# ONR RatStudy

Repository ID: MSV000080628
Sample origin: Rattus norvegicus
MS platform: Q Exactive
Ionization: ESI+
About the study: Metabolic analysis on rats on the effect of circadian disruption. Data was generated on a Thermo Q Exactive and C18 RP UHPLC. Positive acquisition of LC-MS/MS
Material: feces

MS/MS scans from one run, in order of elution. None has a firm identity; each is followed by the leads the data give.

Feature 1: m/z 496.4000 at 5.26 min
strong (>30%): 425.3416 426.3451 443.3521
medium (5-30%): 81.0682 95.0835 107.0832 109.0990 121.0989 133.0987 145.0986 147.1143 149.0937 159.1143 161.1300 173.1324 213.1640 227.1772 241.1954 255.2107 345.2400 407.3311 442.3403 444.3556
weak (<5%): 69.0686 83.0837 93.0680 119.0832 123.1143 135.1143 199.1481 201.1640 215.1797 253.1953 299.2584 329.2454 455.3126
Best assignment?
C29H54NO5+; most likely C29H50O5 as [M+NH4]+. No structure assigned. Likely class: Steroids and steroid derivatives. A better scan would help confirm this.
Peak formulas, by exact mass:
  173.1324 C13H17+
  199.1481 C15H19+
  201.1640 C15H21+
  213.1640 C16H21+
  215.1797 C16H23+
  241.1954 C18H25+
  253.1953 C19H25+
  255.2107 C19H27+
  299.2584 C18H35O3+
  407.3311 C29H43O+
  425.3416 C29H45O2+
  443.3521 C29H47O3+

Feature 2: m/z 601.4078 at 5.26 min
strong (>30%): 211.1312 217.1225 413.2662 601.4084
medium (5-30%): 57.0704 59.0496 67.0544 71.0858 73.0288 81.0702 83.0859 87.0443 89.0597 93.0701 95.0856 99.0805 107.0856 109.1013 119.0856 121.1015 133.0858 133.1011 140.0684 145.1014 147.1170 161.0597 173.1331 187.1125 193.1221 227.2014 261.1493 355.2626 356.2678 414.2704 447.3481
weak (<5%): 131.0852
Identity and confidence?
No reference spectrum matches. No formula scored well. Small ions: 173.1331 C13H17+, 147.1170 C11H15+, 145.1014 C11H13+, 133.1011 C10H13+, 131.0852 C10H11+, 119.0856 C9H11+, 109.1013 C8H13+, 107.0856 C8H11+, 95.0856 C7H11+, 93.0701 C7H9+, 89.0597 C4H9O2+, 87.0443 C4H7O2+, 83.0859 C6H11+, 81.0702 C6H9+, 73.0288 C3H5O2+, 71.0858 C5H11+, 67.0544 C5H7+, 59.0496 C3H7O+, 57.0704 C4H9+. Often a marker: 89.0597 (polyethylene glycol unit); isomers are possible.

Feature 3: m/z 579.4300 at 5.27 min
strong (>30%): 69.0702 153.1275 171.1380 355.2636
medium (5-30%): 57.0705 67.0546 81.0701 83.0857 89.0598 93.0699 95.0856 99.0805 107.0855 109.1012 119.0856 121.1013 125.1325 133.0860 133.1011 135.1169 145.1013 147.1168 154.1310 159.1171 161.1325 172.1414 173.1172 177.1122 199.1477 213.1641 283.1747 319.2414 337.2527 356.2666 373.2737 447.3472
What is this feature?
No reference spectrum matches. No formula scored well. Small ions: 161.1325 C12H17+, 159.1171 C12H15+, 147.1168 C11H15+, 145.1013 C11H13+, 135.1169 C10H15+, 133.1011 C10H13+, 125.1325 C9H17+, 119.0856 C9H11+, 109.1012 C8H13+, 107.0855 C8H11+, 95.0856 C7H11+, 93.0699 C7H9+, 89.0598 C4H9O2+, 83.0857 C6H11+, 81.0701 C6H9+, 69.0702 C5H9+, 67.0546 C5H7+, 57.0705 C4H9+. Often a marker: 89.0598 (polyethylene glycol unit); isomers are possible.

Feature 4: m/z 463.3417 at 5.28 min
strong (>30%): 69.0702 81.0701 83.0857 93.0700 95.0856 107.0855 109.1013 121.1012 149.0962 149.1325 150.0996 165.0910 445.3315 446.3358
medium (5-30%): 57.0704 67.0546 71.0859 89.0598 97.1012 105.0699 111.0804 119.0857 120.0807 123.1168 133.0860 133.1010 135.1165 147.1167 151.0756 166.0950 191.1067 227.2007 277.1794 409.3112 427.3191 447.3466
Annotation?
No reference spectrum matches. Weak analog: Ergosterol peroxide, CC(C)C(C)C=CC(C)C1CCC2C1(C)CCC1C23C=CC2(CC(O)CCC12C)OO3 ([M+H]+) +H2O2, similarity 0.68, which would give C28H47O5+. No formula scored well. Neutral losses: H2O to 445.3315, 2 H2O to 427.3191, 3 H2O to 409.3112. Small ions: 149.1325 C11H17+, 147.1167 C11H15+, 135.1165 C10H15+, 133.1010 C10H13+, 123.1168 C9H15+, 120.0807 C8H10N+, 119.0857 C9H11+, 109.1013 C8H13+, 107.0855 C8H11+, 105.0699 C8H9+, 97.1012 C7H13+, 95.0856 C7H11+, 93.0700 C7H9+, 89.0598 C4H9O2+, 83.0857 C6H11+, 81.0701 C6H9+, 71.0859 C5H11+, 69.0702 C5H9+, 67.0546 C5H7+, 57.0704 C4H9+. Often a marker: 120.0807 (phenylalanine immonium), 89.0598 (polyethylene glycol unit); isomers are possible.

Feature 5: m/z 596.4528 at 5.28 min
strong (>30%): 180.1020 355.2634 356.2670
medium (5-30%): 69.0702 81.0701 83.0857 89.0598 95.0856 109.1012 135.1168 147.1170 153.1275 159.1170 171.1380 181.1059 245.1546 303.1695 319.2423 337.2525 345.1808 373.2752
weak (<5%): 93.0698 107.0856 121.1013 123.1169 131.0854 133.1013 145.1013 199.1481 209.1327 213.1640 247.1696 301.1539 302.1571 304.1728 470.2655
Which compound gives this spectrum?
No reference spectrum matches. No formula scored well. Small ions: 159.1170 C12H15+, 147.1170 C11H15+, 135.1168 C10H15+, 109.1012 C8H13+, 95.0856 C7H11+, 89.0598 C4H9O2+, 83.0857 C6H11+, 81.0701 C6H9+, 69.0702 C5H9+.

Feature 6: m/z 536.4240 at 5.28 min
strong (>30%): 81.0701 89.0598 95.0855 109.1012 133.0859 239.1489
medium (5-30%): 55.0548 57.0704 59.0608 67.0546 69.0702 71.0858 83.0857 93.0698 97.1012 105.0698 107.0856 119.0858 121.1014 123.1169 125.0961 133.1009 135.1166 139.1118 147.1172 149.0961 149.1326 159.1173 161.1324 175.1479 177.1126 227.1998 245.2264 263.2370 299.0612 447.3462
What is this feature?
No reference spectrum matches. No formula scored well. Small ions: 161.1324 C12H17+, 159.1173 C12H15+, 149.1326 C11H17+, 147.1172 C11H15+, 135.1166 C10H15+, 133.1009 C10H13+, 123.1169 C9H15+, 119.0858 C9H11+, 109.1012 C8H13+, 107.0856 C8H11+, 105.0698 C8H9+, 97.1012 C7H13+, 95.0855 C7H11+, 93.0698 C7H9+, 89.0598 C4H9O2+, 83.0857 C6H11+, 81.0701 C6H9+, 71.0858 C5H11+, 69.0702 C5H9+, 67.0546 C5H7+, 59.0608 C2H7N2+, 57.0704 C4H9+, 55.0548 C4H7+. Often a marker: 89.0598 (polyethylene glycol unit); isomers are possible.

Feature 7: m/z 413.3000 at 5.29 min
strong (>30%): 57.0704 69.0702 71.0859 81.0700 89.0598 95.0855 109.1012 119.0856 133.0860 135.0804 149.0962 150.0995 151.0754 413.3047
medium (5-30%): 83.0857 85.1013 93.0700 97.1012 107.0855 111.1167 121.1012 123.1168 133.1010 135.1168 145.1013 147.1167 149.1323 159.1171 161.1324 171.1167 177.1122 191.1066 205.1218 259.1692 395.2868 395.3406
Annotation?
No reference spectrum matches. Tentative formulas, best first: C22H41N2O5+ (96% of fragment height). If right, neutral C22H40N2O5, [M+H]+. Under C22H41N2O5+: fragments: 205.1218 C13H17O2+, 191.1066 C12H15O2+, 171.1167 C13H15+, 161.1324 C12H17+, 159.1171 C12H15+, 151.0754 C9H11O2+, 149.1323 C11H17+, 149.0962 C10H13O+, 147.1167 C11H15+, 145.1013 C11H13+, 135.1168 C10H15+, 135.0804 C9H11O+, 133.1010 C10H13+, 123.1168 C9H15+, 119.0856 C9H11+, 111.1167 C8H15+, 109.1012 C8H13+, 107.0855 C8H11+, 97.1012 C7H13+, 95.0855 C7H11+, 93.0700 C7H9+, 85.1013 C6H13+, 83.0857 C6H11+, 81.0700 C6H9+, 71.0859 C5H11+, 69.0702 C5H9+, 57.0704 C4H9+.

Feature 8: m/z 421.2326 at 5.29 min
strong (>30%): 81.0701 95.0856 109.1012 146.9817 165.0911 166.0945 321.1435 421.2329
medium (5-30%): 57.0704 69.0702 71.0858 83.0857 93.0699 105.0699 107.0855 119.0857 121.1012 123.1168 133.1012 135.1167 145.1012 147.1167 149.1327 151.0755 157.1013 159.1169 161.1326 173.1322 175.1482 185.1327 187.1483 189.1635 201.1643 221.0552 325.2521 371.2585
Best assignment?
[M+Na]+ of C18H39O7P: Tri(butoxyethyl)phosphate, CCCCOCCOP(=O)(OCCOCCCC)OCCOCCCC. A better scan would help confirm this.
Peak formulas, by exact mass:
  57.0704 C4H9+ (*CCCC)
  69.0702 C5H9+
  71.0858 C5H11+
  81.0701 C6H9+
  83.0857 C6H11+
  93.0699 C7H9+
  95.0856 C7H11+
  105.0699 C8H9+
  107.0855 C8H11+
  109.1012 C8H13+
  119.0857 C9H11+
  123.1168 C9H15+
  133.1012 C10H13+
  135.1167 C10H15+
  145.1012 C11H13+
  146.9817 C2H5NaO4P+
  147.1167 C11H15+
  149.1327 C11H17+
  151.0755 C9H11O2+
  157.1013 C12H13+
  159.1169 C12H15+
  161.1326 C12H17+
  165.0911 C10H13O2+
  173.1322 C13H17+
  175.1482 C13H19+
  185.1327 C14H17+
  187.1483 C14H19+
  189.1635 C14H21+
  201.1643 C15H21+
  221.0552 C6H15NaO5P+
  321.1435 C12H27NaO6P+
  325.2521 C16H38O4P+
  421.2329 C18H39NaO7P+ (precursor)
Structure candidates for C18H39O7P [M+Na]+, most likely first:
  Tri(butoxyethyl)phosphate, CCCCOCCOP(=O)(OCCOCCCC)OCCOCCCC: 93%
  other: 7%

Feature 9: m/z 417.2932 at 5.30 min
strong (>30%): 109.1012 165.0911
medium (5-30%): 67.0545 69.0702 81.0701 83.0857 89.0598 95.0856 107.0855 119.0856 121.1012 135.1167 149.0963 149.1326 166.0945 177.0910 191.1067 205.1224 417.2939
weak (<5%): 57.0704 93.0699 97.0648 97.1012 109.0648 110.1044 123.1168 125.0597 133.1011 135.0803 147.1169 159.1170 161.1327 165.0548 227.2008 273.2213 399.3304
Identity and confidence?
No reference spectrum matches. No formula scored well. Small ions: 149.1326 C11H17+, 135.1167 C10H15+, 119.0856 C9H11+, 109.1012 C8H13+, 107.0855 C8H11+, 95.0856 C7H11+, 89.0598 C4H9O2+, 83.0857 C6H11+, 81.0701 C6H9+, 69.0702 C5H9+, 67.0545 C5H7+.

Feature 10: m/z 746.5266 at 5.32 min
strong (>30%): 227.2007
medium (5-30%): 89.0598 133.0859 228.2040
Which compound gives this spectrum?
[M+NH4]+ of C36H72O14; probably CCCCCCCCCCCC(=O)OCCOCCOCCOCCOCCOCCOCCOCCOCCOCCOCCOCCO or a near isomer. Likely class: Fatty Acyls.
Peak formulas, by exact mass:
  89.0598 C4H9O2+
  133.0859 C6H13O3+
  227.2007 C14H27O2+
Structure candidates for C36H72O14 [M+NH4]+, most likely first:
  CCCCCCCCCCCC(=O)OCCOCCOCCOCCOCCOCCOCCOCCOCCOCCOCCOCCO: 71%
  other: 29%

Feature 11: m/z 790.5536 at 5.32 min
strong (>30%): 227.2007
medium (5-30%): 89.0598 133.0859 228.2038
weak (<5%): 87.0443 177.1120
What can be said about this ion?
[M+NH4]+ of C38H76O15; probably CCCCCCCCCCCC(=O)OCCOCCOCCOCCOCCOCCOCCOCCOCCOCCOCCOCCOCCO or a near isomer.
Peak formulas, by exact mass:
  87.0443 C4H7O2+
  89.0598 C4H9O2+
  133.0859 C6H13O3+
  227.2007 C14H27O2+
Structure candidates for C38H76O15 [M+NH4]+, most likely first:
  CCCCCCCCCCCC(=O)OCCOCCOCCOCCOCCOCCOCCOCCOCCOCCOCCOCCOCCO: 73%
  other: 27%

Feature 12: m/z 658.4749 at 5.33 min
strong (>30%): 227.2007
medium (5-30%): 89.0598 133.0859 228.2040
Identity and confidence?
Tentatively CCCCCCCCCCCC(=O)OCCOCCOCCOCCOCCOCCOCCOCCOCCOCCO or a related isomer (C32H64O12, [M+NH4]+).
Peak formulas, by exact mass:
  89.0598 C4H9O2+
  133.0859 C6H13O3+
  227.2007 C14H27O2+
Structure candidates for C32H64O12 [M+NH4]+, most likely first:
  CCCCCCCCCCCC(=O)OCCOCCOCCOCCOCCOCCOCCOCCOCCOCCO: 69%
  other: 31%

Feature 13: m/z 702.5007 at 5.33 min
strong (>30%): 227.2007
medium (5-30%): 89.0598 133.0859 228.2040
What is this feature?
[M+NH4]+ of C34H68O13; probably CCCCCCCCCCCC(=O)OCCOCCOCCOCCOCCOCCOCCOCCOCCOCCOCCO or a near isomer.
Peak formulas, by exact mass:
  89.0598 C4H9O2+
  133.0859 C6H13O3+
  227.2007 C14H27O2+
Structure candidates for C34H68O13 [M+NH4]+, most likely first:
  CCCCCCCCCCCC(=O)OCCOCCOCCOCCOCCOCCOCCOCCOCCOCCOCCO: 75%
  other: 25%

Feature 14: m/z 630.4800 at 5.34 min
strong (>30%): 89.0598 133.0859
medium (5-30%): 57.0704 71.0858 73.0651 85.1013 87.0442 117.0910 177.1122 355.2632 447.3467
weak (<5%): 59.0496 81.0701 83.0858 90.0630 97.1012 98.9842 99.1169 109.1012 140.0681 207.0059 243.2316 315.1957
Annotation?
Tentatively CCCCCCCCCCCOCCOCCOCCOCCOCCOCCOCCOCCOCCOCCO or a related isomer (C31H64O11, [M+NH4]+).
Peak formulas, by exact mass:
  57.0704 C4H9+
  71.0858 C5H11+
  73.0651 C4H9O+
  85.1013 C6H13+
  87.0442 C4H7O2+
  89.0598 C4H9O2+
  97.1012 C7H13+
  117.0910 C6H13O2+
  133.0859 C6H13O3+
  177.1122 C8H17O4+
  243.2316 C15H31O2+
Structure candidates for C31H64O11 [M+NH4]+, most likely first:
  CCCCCCCCCCCOCCOCCOCCOCCOCCOCCOCCOCCOCCOCCO: 59%
  other: 41%

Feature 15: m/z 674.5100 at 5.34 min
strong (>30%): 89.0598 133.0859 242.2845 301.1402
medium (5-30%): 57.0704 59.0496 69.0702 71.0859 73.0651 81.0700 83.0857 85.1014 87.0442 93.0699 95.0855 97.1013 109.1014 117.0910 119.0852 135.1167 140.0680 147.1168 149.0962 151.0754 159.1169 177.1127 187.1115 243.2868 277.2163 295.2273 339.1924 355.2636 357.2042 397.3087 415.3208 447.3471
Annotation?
Ion formula probably C33H72NO12+. Likely class: Organooxygen compounds. A better scan would help confirm this.
Peak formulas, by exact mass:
  57.0704 C4H9+
  59.0496 C3H7O+
  69.0702 C5H9+
  71.0859 C5H11+
  73.0651 C4H9O+
  81.0700 C6H9+
  83.0857 C6H11+
  85.1014 C6H13+
  87.0442 C4H7O2+
  89.0598 C4H9O2+
  93.0699 C7H9+
  95.0855 C7H11+
  97.1013 C7H13+
  109.1014 C8H13+
  117.0910 C6H13O2+
  119.0852 C9H11+
  133.0859 C6H13O3+
  135.1167 C10H15+
  147.1168 C11H15+
  149.0962 C10H13O+
  151.0754 C9H11O2+
  159.1169 C12H15+
  177.1127 C8H17O4+
  187.1115 C13H15O+
  242.2845 C16H36N+
  277.2163 C18H29O2+
  295.2273 C18H31O3+
  355.2636 C24H35O2+
  357.2042 C22H29O4+

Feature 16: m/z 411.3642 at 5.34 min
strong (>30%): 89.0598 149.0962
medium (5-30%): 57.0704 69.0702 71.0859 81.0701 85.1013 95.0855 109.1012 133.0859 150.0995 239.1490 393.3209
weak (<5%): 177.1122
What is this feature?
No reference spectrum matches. No formula scored well. Small ions: 109.1012 C8H13+, 95.0855 C7H11+, 89.0598 C4H9O2+, 85.1013 C6H13+, 81.0701 C6H9+, 71.0859 C5H11+, 69.0702 C5H9+, 57.0704 C4H9+. Often a marker: 89.0598 (polyethylene glycol unit); isomers are possible.
